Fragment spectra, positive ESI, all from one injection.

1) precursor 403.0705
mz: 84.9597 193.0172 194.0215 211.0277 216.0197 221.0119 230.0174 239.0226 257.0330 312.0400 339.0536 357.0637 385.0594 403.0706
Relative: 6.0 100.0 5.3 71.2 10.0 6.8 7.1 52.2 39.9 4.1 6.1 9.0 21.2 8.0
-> Neutral losses: H2O to 385.0594. Tentative formulas, best first: C17H15N4O6S+ 0.43. Elutes at 0.8 min.

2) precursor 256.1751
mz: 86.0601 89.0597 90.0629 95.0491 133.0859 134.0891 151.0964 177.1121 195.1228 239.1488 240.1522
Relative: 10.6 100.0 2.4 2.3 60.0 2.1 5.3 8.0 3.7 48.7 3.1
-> [M+NH4]+ of C10H22O6; probably pentaethylene glycol, OCCOCCOCCOCCOCCO or a near isomer. Elutes at 0.6 min.
Chance of each structure for C10H22O6 [M+NH4]+: pentaethylene glycol, OCCOCCOCCOCCOCCO, p=0.46; none of these, p=0.54
Peak assignments: 89.0597 C4H9O2+ (C6H17NO4 lost); 151.0964 C6H15O4+ (C4H11NO2 lost); 177.1121 C8H17O4+ (C2H9NO2 lost); 239.1488 C10H23O6+ (NH3 lost)

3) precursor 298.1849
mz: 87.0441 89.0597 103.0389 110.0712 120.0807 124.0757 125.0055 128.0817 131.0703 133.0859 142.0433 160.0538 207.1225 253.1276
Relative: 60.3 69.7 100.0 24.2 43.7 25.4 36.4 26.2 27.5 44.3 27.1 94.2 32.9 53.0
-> Tentative composition C12H28NO7+. This scan alone may not settle the call. Elutes at 0.8 min.
Peak assignments: 87.0441 C4H7O2+; 89.0597 C4H9O2+; 103.0389 C4H7O3+ (C8H21NO4 lost); 131.0703 C6H11O3+ (C6H17NO4 lost); 207.1225 C9H19O5+ (C3H9NO2 lost); 253.1276 C10H21O7+ (C2H7N lost)

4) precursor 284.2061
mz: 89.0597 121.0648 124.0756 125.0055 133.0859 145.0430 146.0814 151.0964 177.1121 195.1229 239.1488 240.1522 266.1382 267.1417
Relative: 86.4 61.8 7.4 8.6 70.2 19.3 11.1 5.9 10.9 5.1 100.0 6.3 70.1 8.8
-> C12H30NO6+; most likely C12H26O6 as [M+NH4]+. No structure assigned. This scan alone may not settle the call. Elutes at 0.6 min.
Chance of each structure for C12H26O6 [M+NH4]+: 3,6,9,12,15-Pentaoxaheptadecan-1-ol, CCOCCOCCOCCOCCOCCO, p=0.49; none of these, p=0.51
Peak assignments: 89.0597 C4H9O2+ (C8H21NO4 lost); 121.0648 C8H9O+ (C4H21NO5 lost); 151.0964 C6H15O4+ (C6H15NO2 lost); 195.1229 C8H19O5+ (C4H11NO lost); 239.1488 C10H23O6+ (C2H7N lost)

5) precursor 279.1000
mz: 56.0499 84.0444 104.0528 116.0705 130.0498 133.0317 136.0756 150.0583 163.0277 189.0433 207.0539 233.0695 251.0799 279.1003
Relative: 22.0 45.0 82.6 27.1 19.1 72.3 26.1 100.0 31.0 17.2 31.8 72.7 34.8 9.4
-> [M+H]+ of C10H18N2O5S; probably gamma-Glutamylmethionine, CSCCC(NC(=O)CCC(N)C(=O)O)C(=O)O or a near isomer. Elutes at 0.4 min.
Chance of each structure for C10H18N2O5S [M+H]+: gamma-Glutamylmethionine, CSCCC(NC(=O)CCC(N)C(=O)O)C(=O)O, p=0.37; none of these, p=0.63
Peak assignments: 56.0499 C3H6N+; 84.0444 C4H6NO+ (C6H13NO4S lost); 104.0528 C4H10NS+ (C6H9NO5 lost); 116.0705 C5H10NO2+ (C5H9NO3S lost); 130.0498 C5H8NO3+ (C5H11NO2S lost); 133.0317 C5H9O2S+ (C5H10N2O3 lost); 136.0756 C8H10NO+ (C2H9NO4S lost); 150.0583 C5H12NO2S+ (C5H7NO3 lost); 279.1003 C10H19N2O5S+ precursor

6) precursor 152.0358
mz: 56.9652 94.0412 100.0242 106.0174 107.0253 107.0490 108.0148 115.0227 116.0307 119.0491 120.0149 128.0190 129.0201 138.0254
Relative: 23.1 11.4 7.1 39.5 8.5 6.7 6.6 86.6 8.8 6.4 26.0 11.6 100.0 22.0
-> Not annotated. Elutes at 0.8 min.

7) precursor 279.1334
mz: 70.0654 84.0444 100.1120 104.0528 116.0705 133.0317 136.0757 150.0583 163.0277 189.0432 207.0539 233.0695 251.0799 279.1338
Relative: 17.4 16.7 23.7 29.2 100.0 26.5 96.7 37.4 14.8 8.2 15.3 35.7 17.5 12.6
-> Tentatively tyrosyl-proline, NC(Cc1ccc(O)cc1)C(=O)N1CCCC1C(=O)O or a related isomer (C14H18N2O4, [M+H]+). This scan alone may not settle the call. Elutes at 0.5 min.
Chance of each structure for C14H18N2O4 [M+H]+: tyrosyl-proline, NC(Cc1ccc(O)cc1)C(=O)N1CCCC1C(=O)O, p=0.42; none of these, p=0.58
Peak assignments: 70.0654 C4H8N+; 84.0444 C4H6NO+ (C10H13NO3 lost); 100.1120 C6H14N+ (C8H5NO4 lost); 116.0705 C5H10NO2+ (C9H9NO2 lost); 136.0757 C8H10NO+ (C6H9NO3 lost); 279.1338 C14H19N2O4+ precursor

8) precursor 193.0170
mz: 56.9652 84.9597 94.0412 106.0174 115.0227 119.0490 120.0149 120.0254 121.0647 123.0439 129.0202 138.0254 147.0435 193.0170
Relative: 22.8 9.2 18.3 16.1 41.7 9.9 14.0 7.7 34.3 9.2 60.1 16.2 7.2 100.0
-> No confident match or formula. Elutes at 0.9 min.

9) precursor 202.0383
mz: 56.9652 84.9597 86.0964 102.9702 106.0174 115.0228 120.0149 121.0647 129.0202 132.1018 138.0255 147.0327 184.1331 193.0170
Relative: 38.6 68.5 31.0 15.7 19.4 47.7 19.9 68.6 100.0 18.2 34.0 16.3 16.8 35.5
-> No confident match or formula. Elutes at 0.7 min.

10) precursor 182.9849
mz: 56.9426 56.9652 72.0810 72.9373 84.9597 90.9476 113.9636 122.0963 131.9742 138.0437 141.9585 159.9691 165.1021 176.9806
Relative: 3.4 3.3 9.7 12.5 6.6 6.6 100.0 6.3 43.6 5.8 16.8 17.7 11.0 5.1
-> Reads as inorganic or metal-containing ion. Elutes at 0.7 min.

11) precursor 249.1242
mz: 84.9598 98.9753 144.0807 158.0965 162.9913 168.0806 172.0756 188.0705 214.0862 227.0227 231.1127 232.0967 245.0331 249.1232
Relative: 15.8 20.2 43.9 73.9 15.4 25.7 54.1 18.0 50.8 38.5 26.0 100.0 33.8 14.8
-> C13H17N2O3+; most likely C13H16N2O3 as [M+H]+. No structure assigned. Elutes at 0.9 min.
Chance of each structure for C13H16N2O3 [M+H]+: 2-amino-3-[2-(2-hydroxyethyl)-1H-indol-3-yl]propanoic acid, NC(Cc1c(CCO)[nH]c2ccccc12)C(=O)O, p=0.19; NC(CC12OCCC1Nc1ccccc12)C(=O)O, p=0.03; NC(CC12CCOC1Nc1ccccc12)C(=O)O, p=0.03; none of these, p=0.75
Peak assignments: 144.0807 C10H10N+ (C3H7NO3 lost); 158.0965 C11H12N+ (C2H5NO3 lost); 168.0806 C12H10N+ (CH7NO3 lost); 172.0756 C11H10NO+ (C2H7NO2 lost); 188.0705 C11H10NO2+ (C2H7NO lost); 214.0862 C13H12NO2+ (H2O + NH3 lost); 231.1127 C13H15N2O2+ (H2O lost); 232.0967 C13H14NO3+ (NH3 lost); 249.1232 C13H17N2O3+ precursor

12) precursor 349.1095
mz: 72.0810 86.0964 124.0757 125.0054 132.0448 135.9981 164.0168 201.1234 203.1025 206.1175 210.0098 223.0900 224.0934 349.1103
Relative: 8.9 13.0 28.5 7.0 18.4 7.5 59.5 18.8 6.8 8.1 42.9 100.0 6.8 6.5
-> Fragments with one fitting formula: 124.0757 C7H10NO+, 86.0964 C5H12N+, 72.0810 C4H10N+. Elutes at 0.5 min.

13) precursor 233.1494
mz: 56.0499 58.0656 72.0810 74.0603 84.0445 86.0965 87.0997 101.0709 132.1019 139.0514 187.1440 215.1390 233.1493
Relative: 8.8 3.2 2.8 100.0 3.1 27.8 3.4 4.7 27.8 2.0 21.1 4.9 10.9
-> C10H21N2O4+; most likely C10H20N2O4 as [M+H]+. No structure assigned. Elutes at 0.6 min.
Chance of each structure for C10H20N2O4 [M+H]+: Threonylleucine, CC(C)CC(NC(=O)C(N)C(C)O)C(=O)O, p=0.30; Thr-Ile, CCC(C)C(NC(=O)C(N)C(C)O)C(=O)O, p=0.10; none of these, p=0.60
Peak assignments: 56.0499 C3H6N+ (C7H15NO4 lost); 74.0603 C3H8NO+ (C7H13NO3 lost); 86.0965 C5H12N+ (C5H9NO4 lost); 101.0709 C4H9N2O+ (C6H12O3 lost); 132.1019 C6H14NO2+ (C4H7NO2 lost); 187.1440 C9H19N2O2+ (CH2O2 lost); 215.1390 C10H19N2O3+ (H2O lost); 233.1493 C10H21N2O4+ precursor

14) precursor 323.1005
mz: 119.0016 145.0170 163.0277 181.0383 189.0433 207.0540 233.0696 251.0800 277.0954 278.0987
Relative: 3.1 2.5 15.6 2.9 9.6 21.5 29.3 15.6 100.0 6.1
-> Reads as metal adduct ion. Elutes at 0.6 min.

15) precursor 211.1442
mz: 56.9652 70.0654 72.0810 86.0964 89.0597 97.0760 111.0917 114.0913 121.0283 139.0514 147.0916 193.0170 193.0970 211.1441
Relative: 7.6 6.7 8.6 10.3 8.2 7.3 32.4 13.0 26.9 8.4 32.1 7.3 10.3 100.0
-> Tentative composition C11H19N2O2+. Elutes at 0.6 min.
Peak assignments: 70.0654 C4H8N+ (C7H11NO2 lost); 72.0810 C4H10N+ (C7H9NO2 lost); 86.0964 C5H12N+ (C6H7NO2 lost); 97.0760 C5H9N2+ (C6H10O2 lost); 111.0917 C6H11N2+ (C5H8O2 lost); 114.0913 C6H12NO+ (C5H7NO lost); 147.0916 C9H11N2+ (C2H8O2 lost); 211.1441 C11H19N2O2+ precursor

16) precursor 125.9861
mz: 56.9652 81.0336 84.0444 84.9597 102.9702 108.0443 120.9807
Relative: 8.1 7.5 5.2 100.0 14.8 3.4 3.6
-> Reads as calcium adduct ion (CaC3H4NO2+). Elutes at 0.8 min.

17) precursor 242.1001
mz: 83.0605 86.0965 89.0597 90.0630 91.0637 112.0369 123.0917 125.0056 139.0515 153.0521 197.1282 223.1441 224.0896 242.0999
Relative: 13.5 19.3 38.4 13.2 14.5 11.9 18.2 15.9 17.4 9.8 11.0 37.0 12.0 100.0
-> [M+Na]+ of C9H17NO5; best candidate, uncertain: pantothenic acid, CC(C)(CO)C(O)C(=O)NCCC(=O)O. This scan alone may not settle the call. Elutes at 0.6 min.
Chance of each structure for C9H17NO5 [M+Na]+: pantothenic acid, CC(C)(CO)C(O)C(=O)NCCC(=O)O, p=0.54; none of these, p=0.46
Peak assignments: 86.0965 C5H12N+ (C4H5NaO5 lost); 89.0597 C4H9O2+ (C5H8NNaO3 lost); 112.0369 C3H7NNaO2+ (C6H10O3 lost); 153.0521 C6H10NaO3+ (C3H7NO2 lost); 224.0896 C9H15NNaO4+ (H2O lost); 242.0999 C9H17NNaO5+ precursor

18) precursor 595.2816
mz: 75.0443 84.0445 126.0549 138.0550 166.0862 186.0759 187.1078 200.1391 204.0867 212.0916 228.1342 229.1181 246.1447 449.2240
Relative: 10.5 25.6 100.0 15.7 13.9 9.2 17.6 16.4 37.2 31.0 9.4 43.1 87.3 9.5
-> C24H43N4O13+; most likely C24H42N4O13 as [M+H]+. No structure assigned. Elutes at 0.6 min.
Peak assignments: 75.0443 C3H7O2+; 84.0445 C4H6NO+; 126.0549 C6H8NO2+; 138.0550 C7H8NO2+; 166.0862 C9H12NO2+; 186.0759 C8H12NO4+; 187.1078 C8H15N2O3+; 200.1391 C9H18N3O2+; 204.0867 C8H14NO5+; 212.0916 C10H14NO4+; 228.1342 C10H18N3O3+; 229.1181 C10H17N2O4+; 246.1447 C10H20N3O4+; 449.2240 C18H33N4O9+ (C6H10O4 lost)

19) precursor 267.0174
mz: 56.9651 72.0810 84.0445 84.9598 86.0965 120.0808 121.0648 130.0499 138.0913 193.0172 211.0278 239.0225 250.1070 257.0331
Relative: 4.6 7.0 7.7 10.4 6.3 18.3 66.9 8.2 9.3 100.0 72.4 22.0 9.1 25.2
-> Reads as metal adduct ion. Elutes at 0.5 min.

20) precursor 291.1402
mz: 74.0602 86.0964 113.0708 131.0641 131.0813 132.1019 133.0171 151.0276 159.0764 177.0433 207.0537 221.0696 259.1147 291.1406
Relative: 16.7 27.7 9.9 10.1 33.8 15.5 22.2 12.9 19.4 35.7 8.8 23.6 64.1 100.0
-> Neutral losses: CH4O to 259.1147. Fragments with one fitting formula: 86.0964 C5H12N+, 74.0602 C3H8NO+. Often a marker: 86.0964 (leucine or isoleucine immonium); isomers are possible. Elutes at 0.7 min.

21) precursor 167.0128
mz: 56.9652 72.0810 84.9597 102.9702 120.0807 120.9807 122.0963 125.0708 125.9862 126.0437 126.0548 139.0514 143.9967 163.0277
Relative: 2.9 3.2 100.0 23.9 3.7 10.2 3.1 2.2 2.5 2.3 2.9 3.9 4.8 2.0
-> Reads as inorganic or metal-containing ion. Elutes at 0.9 min.

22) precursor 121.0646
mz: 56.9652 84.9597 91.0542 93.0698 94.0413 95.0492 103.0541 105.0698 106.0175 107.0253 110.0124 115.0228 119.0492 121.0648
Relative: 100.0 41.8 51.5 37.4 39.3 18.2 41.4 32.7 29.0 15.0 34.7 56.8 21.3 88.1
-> Ion formula C8H9O+; adduct and structure open. Elutes at 0.9 min.

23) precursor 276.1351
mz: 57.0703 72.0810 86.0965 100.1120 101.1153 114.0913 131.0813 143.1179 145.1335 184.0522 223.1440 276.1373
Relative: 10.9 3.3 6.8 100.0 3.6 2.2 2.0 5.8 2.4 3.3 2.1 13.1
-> Fragments with one fitting formula: 143.1179 C7H15N2O+, 100.1120 C6H14N+, 86.0965 C5H12N+, 57.0703 C4H9+. Tentative formulas, best first: C12H23NO4P+ 0.26. Elutes at 0.4 min.

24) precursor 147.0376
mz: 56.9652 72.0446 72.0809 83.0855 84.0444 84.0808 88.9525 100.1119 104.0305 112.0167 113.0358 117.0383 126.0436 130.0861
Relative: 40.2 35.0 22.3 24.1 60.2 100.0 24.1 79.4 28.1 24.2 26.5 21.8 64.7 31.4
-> Unknown. Elutes at 0.7 min.

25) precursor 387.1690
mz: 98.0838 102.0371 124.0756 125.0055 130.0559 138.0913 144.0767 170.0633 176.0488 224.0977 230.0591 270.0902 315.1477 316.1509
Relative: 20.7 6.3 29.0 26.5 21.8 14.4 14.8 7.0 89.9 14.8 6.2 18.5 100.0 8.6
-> Fragments with one fitting formula: 144.0767 C5H10N3O2+, 138.0913 C8H12NO+, 124.0756 C7H10NO+. Tentative formulas, best first: C16H27N4O5S+ 0.17. Elutes at 0.9 min.

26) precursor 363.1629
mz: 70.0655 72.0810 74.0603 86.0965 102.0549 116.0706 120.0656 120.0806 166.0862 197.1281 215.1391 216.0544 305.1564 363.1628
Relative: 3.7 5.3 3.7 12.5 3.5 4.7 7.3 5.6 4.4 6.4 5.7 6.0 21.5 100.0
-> Fragments with one fitting formula: 120.0806 C8H10N+, 120.0656 C4H10NO3+, 116.0706 C5H10NO2+, 102.0549 C4H8NO2+, 86.0965 C5H12N+, 74.0603 C3H8NO+, 72.0810 C4H10N+, 70.0655 C4H8N+. Often a marker: 120.0806 (phenylalanine immonium), 86.0965 (leucine or isoleucine immonium), 70.0655 (proline immonium); isomers are possible. Elutes at 0.5 min.

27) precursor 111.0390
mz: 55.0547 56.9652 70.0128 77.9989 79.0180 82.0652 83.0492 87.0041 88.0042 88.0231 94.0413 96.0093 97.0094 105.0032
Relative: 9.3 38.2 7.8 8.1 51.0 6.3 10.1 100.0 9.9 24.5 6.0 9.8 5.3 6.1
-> Unassigned. Elutes at 0.6 min.

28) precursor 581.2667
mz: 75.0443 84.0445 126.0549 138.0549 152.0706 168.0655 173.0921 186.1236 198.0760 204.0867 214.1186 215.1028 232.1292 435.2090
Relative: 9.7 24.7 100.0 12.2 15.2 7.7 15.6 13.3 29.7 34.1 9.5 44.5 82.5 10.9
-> Neutral losses: C6H10O4 to 435.2090. Fragments with one fitting formula: 173.0921 C7H13N2O3+, 168.0655 C8H10NO3+, 152.0706 C8H10NO2+, 138.0549 C7H8NO2+, 126.0549 C6H8NO2+, 84.0445 C4H6NO+, 75.0443 C3H7O2+. Often a marker: 84.0445 (glutamate or glutamine fragment); isomers are possible. Elutes at 0.4 min.

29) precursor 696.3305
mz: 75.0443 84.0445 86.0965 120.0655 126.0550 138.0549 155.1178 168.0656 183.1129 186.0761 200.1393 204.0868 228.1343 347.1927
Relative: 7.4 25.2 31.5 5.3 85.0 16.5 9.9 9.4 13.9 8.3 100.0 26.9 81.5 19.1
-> C28H50N5O15+; most likely C28H49N5O15 as [M+H]+. No structure assigned. Elutes at 0.5 min.
Chance of each structure for C28H49N5O15 [M+H]+: CC(=O)NC1C(NC(=O)CC(N)C(=O)NC(CC(C)C)C(=O)NC(C(=O)O)C(C)OC2OC(C)C(O)C(O)C2O)OC(CO)C(O)C1O (in silico), p=0.12; none of these, p=0.88
Peak assignments: 75.0443 C3H7O2+; 84.0445 C4H6NO+; 86.0965 C5H12N+; 120.0655 C4H10NO3+; 126.0550 C6H8NO2+; 138.0549 C7H8NO2+; 155.1178 C8H15N2O+; 168.0656 C8H10NO3+; 183.1129 C9H15N2O2+; 186.0761 C8H12NO4+; 200.1393 C9H18N3O2+; 204.0868 C8H14NO5+; 228.1343 C10H18N3O3+; 347.1927 C14H27N4O6+

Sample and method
Organism: Homo sapiens
Acquired on: Q Exactive
Study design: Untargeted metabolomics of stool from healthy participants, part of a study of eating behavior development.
Method: C18 RP-UHPLC, Q Exactive, positive mode
Material: stool
Clinical group: healthy
Extract: ethanol-water (9:1)
Dataset: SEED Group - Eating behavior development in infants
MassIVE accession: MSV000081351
